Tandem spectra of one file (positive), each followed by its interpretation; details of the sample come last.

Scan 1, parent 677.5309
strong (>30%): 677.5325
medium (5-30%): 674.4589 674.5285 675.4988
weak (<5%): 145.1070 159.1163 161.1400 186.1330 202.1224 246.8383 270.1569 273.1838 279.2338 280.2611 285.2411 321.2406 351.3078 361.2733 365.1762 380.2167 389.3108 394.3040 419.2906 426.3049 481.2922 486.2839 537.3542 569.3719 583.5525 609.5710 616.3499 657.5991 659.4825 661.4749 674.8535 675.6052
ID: Low-mass fragments fit 161.1400 C6H17N4O+, 159.1163 C12H15+. RT 13.5 min.

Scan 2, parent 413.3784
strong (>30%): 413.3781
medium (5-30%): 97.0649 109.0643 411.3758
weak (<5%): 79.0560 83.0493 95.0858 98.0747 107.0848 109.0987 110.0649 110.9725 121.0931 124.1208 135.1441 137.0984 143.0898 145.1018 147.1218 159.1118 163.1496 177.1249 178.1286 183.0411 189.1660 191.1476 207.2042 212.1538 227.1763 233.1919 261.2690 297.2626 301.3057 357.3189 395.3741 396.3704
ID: Tentative composition C29H49O+. RT 13.6 min.

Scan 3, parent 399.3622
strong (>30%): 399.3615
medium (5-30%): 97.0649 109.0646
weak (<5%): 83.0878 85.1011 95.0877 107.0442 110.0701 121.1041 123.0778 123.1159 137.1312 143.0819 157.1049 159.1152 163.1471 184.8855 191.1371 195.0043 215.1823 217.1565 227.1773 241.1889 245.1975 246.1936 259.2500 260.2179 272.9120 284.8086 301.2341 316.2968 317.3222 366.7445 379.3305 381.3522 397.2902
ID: C28H47O+; most likely C28H46O as [M+H]+. No structure assigned. RT 13.3 min.

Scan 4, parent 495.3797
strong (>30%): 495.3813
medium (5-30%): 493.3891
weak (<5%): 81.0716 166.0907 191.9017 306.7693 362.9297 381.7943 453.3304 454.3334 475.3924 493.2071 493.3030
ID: Tentative composition C31H52NaO3+. Another ion of the same compound would help confirm this. RT 14.0 min.

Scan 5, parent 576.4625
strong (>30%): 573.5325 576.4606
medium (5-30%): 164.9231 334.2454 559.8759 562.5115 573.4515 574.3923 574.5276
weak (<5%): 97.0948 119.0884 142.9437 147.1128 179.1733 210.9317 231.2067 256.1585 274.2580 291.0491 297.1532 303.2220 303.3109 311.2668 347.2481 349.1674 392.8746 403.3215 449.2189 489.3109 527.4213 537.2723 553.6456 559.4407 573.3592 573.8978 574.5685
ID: Tentative composition C33H63NNaO5+. Another ion of the same compound would help confirm this. RT 13.5 min.

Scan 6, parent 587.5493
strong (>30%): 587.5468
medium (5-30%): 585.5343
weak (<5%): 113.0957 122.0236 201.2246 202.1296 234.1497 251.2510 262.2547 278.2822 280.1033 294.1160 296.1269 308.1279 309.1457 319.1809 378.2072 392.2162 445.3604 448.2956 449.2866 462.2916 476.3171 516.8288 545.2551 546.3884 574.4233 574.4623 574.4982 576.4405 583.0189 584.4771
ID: Ion formula C36H72N2NaO2+; adduct and structure open. Another ion of the same compound would help confirm this. RT 13.4 min.

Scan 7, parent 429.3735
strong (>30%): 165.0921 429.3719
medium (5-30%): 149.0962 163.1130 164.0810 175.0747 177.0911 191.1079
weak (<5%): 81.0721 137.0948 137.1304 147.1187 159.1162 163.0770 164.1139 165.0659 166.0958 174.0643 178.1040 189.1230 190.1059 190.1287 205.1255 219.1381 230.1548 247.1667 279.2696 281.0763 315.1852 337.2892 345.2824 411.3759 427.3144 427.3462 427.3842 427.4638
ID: Tentative composition C29H49O2+. RT 13.5 min.

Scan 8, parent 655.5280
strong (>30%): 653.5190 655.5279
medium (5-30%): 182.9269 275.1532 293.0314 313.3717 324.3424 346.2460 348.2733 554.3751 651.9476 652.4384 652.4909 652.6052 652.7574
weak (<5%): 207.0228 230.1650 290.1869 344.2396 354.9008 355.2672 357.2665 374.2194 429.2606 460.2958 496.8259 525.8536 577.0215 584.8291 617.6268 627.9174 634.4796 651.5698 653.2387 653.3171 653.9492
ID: Likely inorganic or metal-containing ion. A better scan would help confirm this. Confidence 0.76. RT 13.8 min.

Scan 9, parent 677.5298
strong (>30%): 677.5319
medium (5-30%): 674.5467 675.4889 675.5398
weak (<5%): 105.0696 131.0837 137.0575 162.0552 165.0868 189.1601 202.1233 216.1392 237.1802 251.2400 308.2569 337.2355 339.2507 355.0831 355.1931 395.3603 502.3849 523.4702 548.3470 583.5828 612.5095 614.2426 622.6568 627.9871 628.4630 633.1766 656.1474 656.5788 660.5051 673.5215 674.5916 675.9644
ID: Precursor loses NH3 to 660.5051. Low-mass fragments fit 105.0696 C8H9+. RT 13.7 min.

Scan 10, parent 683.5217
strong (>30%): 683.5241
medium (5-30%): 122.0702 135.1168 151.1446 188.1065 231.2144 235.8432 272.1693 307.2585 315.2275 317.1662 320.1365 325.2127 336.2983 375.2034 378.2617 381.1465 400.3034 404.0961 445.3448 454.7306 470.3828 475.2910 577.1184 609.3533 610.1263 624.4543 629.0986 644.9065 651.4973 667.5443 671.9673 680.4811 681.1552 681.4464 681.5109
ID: Tentative composition C43H71O6+. A better scan would help confirm this. RT 13.3 min.

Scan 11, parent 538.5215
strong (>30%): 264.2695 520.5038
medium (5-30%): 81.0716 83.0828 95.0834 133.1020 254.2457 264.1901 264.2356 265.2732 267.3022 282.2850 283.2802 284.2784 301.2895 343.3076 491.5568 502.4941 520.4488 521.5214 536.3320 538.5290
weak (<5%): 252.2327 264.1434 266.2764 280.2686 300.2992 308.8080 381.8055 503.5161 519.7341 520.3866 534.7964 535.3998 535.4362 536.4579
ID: Ion formula C34H68NO3+; adduct and structure open. A better scan would help confirm this. RT 13.8 min.

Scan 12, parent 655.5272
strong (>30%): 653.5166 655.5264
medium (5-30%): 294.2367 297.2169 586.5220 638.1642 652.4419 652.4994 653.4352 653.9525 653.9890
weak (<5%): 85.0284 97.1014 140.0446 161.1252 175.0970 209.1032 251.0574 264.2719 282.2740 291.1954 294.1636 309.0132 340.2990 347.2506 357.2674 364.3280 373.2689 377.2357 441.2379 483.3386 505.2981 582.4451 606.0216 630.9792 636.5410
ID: Likely inorganic or metal-containing ion. A better scan would help confirm this. Confidence 0.77. RT 13.9 min.

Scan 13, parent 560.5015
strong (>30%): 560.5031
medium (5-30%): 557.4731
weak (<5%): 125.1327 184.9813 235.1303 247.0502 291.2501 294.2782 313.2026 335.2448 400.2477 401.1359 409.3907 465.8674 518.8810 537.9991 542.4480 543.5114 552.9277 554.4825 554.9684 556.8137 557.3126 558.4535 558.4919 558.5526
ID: Tentative composition C36H66NO3+. A better scan would help confirm this. RT 13.8 min.

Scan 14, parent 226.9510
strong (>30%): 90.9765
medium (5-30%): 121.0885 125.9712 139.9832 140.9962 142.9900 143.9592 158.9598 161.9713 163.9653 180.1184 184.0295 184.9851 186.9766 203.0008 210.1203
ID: Likely inorganic or metal-containing ion. Confidence 0.65. RT 14.0 min.

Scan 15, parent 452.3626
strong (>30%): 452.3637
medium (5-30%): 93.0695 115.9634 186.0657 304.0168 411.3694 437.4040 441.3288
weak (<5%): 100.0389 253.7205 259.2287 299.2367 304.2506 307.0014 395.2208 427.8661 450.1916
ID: Low-mass fragments fit 100.0389 C4H6NO2+, 93.0695 C7H9+. RT 13.5 min.

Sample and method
Sample origin: Mus musculus
Instrument: maXis
Strain: FVB
Antibiotics: none
Time: 2-3 months
Material: feces
Extract: ethanol-water (9:1)
Method: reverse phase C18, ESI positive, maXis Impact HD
Health: TGFbrko
Treatment: normal chow diet
Data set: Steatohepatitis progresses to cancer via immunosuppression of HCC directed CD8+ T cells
